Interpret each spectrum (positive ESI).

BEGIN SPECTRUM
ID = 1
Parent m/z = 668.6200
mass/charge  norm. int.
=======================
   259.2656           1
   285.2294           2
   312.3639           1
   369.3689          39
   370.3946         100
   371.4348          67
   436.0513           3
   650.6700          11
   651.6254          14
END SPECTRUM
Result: Ion formula probably C41H82NO5+. A better scan would help confirm this. Some main peaks are unassigned, so the spectrum may be mixed. RT 1716 s.

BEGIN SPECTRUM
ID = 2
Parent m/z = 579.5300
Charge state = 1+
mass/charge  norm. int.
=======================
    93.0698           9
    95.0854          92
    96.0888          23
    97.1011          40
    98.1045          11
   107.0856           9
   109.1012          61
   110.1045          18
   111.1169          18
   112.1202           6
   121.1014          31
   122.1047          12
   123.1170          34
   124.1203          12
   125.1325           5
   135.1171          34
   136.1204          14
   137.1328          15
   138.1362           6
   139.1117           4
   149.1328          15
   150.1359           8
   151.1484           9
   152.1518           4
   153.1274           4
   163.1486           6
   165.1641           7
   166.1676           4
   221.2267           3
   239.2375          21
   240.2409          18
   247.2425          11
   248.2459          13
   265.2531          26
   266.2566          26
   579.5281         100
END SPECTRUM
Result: Low-mass fragments fit 165.1641 C12H21+, 163.1486 C12H19+, 151.1484 C11H19+, 149.1328 C11H17+, 137.1328 C10H17+, 135.1171 C10H15+, 125.1325 C9H17+, 123.1170 C9H15+, 121.1014 C9H13+, 111.1169 C8H15+, 109.1012 C8H13+, 107.0856 C8H11+, 97.1011 C7H13+, 95.0854 C7H11+, 93.0698 C7H9+. RT 1698 s.

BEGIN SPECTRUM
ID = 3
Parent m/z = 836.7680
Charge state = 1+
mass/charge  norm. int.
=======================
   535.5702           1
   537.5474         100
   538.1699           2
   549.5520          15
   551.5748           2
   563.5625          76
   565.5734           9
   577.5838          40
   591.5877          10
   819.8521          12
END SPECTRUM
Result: Ion formula probably C52H102NO6+. A better scan would help confirm this. (p = 0.78). RT 1676 s.

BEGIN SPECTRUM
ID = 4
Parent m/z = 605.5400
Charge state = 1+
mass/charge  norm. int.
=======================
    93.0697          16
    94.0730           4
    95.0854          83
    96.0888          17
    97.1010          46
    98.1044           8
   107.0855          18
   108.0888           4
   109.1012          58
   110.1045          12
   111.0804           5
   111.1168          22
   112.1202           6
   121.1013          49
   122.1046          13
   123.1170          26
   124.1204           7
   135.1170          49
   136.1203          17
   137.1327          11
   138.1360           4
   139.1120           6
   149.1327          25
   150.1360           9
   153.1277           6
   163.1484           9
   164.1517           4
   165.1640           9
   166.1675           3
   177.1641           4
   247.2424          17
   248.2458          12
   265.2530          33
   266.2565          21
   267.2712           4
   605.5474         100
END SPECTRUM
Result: Formula candidates: C41H69N2O+ (score 0.17, explains 77%). Low-mass fragments fit 165.1640 C12H21+, 163.1484 C12H19+, 153.1277 C10H17O+, 149.1327 C11H17+, 139.1120 C9H15O+, 137.1327 C10H17+, 135.1170 C10H15+, 123.1170 C9H15+, 121.1013 C9H13+, 111.1168 C8H15+, 111.0804 C7H11O+, 109.1012 C8H13+, 107.0855 C8H11+, 97.1010 C7H13+, 95.0854 C7H11+, 93.0697 C7H9+. RT 1700 s.

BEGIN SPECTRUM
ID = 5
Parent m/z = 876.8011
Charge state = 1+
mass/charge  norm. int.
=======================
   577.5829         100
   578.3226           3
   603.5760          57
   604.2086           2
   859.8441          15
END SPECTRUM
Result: Composition C55H106NO6+; not identified further. A better scan would help confirm this. RT 1691 s.

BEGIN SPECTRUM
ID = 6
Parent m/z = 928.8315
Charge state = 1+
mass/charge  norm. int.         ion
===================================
   339.2785           1
   575.5644           2
   577.5656           3
   580.5892           1
   599.5464           5
   601.5523          45
   603.5341          27 C39H71O4+
   605.5756           4
   606.5496           1
   627.5756          11
   629.5746          84 C41H75NO3+•
   630.3667           2
   631.5690          40
   633.5630           1
   655.6163           7
   893.8093          10
   911.8281         100 C59H109NO5+•
END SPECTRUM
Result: Composition C59H110NO6+; not identified further. Likely class: Glycerolipids. A better scan would help confirm this. (p = 0.97). RT 1702 s.

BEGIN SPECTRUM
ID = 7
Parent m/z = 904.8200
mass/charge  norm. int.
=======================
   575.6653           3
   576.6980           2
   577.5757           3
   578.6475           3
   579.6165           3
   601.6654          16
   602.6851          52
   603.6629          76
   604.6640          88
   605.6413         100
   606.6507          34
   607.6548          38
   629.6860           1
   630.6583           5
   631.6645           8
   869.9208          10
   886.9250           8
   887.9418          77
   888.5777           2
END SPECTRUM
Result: Ion formula probably C57H108NO6+. What was isolated is the M+2 isotope of that ion. RT 1703 s.

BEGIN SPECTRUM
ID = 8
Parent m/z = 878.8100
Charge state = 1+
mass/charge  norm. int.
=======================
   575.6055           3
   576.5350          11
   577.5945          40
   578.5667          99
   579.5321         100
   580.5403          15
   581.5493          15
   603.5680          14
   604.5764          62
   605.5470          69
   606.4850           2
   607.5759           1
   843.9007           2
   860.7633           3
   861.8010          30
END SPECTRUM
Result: Ion formula probably C55H106NO6+. What was isolated is the M+2 isotope of that ion. RT 1702 s.

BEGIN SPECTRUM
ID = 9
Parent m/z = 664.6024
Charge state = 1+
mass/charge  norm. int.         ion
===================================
   367.3263           3
   369.3164         100  C26H41O+
   369.9250           3
   551.4756           3
   552.3981           6
   607.6307          10
   608.4491          57
   646.5900           2
   647.5693           8
END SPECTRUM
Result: Ion formula probably C45H78NO2+. (p = 0.61). RT 1683 s.
Ranked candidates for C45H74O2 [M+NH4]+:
CCC=CCC=CCCCCCCCCCC(=O)OC1CCC2(C)C(=CCC3C2CCC2(C)C(C(C)C=CC(C)C(C)C)CCC32)C1, p=16%
CCCCCC=CCC=CCCCCCCCC(=O)OC1CCC2(C)C(=CCC3C2CCC2(C)C(C(C)CCC=C(C)C)CCC32)C1, p=15%
other, p=69%

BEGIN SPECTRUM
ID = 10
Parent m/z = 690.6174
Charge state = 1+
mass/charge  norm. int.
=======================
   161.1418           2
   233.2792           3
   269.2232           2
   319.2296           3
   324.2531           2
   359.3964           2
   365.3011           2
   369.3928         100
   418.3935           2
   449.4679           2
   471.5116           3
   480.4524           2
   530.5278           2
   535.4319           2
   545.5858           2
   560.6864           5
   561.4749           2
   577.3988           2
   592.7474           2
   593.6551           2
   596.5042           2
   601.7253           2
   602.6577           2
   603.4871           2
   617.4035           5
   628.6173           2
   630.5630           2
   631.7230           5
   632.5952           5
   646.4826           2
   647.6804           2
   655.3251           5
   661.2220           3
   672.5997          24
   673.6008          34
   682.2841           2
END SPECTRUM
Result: Ion formula probably C47H80NO2+. RT 1707 s.

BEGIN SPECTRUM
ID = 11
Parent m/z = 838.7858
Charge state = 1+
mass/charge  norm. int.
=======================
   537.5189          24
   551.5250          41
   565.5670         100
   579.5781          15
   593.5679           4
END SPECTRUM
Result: Ion formula probably C52H104NO6+. RT 1709 s.

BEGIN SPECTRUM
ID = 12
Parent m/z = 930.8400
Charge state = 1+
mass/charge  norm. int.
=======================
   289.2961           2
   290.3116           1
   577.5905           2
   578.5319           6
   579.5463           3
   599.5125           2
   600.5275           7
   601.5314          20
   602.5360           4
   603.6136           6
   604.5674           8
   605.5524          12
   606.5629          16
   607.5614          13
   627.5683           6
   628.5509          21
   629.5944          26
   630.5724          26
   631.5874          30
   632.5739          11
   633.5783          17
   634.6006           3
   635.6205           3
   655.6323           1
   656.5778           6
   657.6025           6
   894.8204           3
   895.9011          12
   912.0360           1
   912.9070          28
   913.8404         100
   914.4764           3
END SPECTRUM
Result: Composition C59H110NO6+; not identified further. What was isolated is the M+2 isotope of that ion. RT 1708 s.

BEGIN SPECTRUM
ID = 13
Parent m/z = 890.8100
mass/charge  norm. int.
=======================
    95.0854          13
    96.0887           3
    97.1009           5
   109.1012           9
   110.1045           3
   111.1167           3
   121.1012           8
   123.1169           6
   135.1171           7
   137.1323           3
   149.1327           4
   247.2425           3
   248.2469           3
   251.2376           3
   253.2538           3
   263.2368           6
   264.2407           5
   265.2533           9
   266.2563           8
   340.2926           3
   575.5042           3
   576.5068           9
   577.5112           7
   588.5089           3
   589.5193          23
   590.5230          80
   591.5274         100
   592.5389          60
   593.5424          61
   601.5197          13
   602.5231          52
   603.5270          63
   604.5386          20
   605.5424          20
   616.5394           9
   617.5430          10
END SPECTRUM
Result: Ion formula probably C56H106NO6+. What was isolated is the M+2 isotope of that ion. RT 1683 s.

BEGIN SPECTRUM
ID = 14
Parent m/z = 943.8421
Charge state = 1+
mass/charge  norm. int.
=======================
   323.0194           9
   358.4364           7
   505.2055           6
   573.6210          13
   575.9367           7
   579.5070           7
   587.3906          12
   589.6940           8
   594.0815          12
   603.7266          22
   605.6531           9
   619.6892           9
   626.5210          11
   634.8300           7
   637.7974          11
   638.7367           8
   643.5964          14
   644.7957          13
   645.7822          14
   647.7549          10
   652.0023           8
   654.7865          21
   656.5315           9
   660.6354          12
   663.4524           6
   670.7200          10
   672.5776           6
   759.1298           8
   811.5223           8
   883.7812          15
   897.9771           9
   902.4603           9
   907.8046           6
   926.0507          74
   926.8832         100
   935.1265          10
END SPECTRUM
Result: Ion formula probably C59H111N2O6+. Another ion of the same compound would help confirm this. RT 1699 s.

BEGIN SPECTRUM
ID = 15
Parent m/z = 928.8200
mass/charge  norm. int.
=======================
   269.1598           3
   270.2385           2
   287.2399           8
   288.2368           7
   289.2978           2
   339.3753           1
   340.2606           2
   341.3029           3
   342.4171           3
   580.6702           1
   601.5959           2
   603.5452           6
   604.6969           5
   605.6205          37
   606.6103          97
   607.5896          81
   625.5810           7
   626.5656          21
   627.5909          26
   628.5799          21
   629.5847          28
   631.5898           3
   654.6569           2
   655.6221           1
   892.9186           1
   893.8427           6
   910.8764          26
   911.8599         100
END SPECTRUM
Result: Ion formula probably C59H108NO6+. What was isolated is the M+2 isotope of that ion. (p = 0.64). RT 1692 s.

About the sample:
Mass spectrometer: LTQ Velos ETD
Run type: pooled QC
Method: LC-MS/MS lipidomics, positive mode
Project: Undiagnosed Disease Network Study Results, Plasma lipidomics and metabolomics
